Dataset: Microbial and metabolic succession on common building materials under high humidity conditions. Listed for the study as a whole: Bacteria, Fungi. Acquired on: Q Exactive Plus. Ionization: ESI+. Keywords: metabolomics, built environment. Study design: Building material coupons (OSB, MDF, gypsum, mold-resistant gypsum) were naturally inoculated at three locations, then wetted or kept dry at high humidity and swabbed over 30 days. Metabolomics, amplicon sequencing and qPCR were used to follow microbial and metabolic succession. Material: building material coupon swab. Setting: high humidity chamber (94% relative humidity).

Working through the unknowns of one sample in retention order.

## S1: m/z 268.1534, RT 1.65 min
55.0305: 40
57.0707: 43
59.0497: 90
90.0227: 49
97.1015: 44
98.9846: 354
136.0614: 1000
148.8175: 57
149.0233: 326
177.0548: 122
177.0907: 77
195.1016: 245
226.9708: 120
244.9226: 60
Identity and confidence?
Ion formula probably C14H22NO4+. A better scan would help confirm this.

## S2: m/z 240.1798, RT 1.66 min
59.0498: 1000 <C3H7O+>
69.0340: 277 <C4H5O+>
69.0704: 92 <C5H9+>
73.0288: 289 <C3H5O2+>
85.0289: 350 <C4H5O2+>
89.0600: 979 <C4H9O2+ from *COCCOC>
95.0856: 99 <C7H11+>
97.0287: 386 <C5H5O2+>
99.0442: 141 <C5H7O2+>
101.0600: 135 <C5H9O2+>
103.0753: 756 <C5H11O2+ from *CCOCCOC>
105.0335: 992
106.0371: 141
109.0285: 420
127.0392: 147
133.0860: 491
149.0232: 468
161.0279: 115
163.0746: 584
164.0783: 301
167.9535: 149
186.9684: 165
187.0598: 130
195.1223: 492 <C8H19O5+ loss of C2H7N>
198.9684: 92
200.0448: 96
205.0708: 113
234.9901: 136
Identity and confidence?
Likely Tetraglyme, COCCOCCOCCOCCOC (C10H22O5, [M+NH4]+). Class: Organooxygen compounds. Confidence 0.75.
Candidates for C10H22O5 [M+NH4]+, with the chance of each: Tetraglyme, COCCOCCOCCOCCOC, p=75% | something else, p=25%

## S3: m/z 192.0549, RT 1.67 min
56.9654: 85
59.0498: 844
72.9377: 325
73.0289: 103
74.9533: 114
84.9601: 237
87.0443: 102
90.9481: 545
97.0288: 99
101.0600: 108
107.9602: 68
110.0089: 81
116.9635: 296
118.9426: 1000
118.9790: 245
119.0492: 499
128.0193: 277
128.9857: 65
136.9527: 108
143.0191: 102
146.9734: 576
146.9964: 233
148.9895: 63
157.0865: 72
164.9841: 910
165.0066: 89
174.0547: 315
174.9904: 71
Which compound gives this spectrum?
Reads as iron adduct ion (FeC5H16N2O2+). Confidence 0.92.
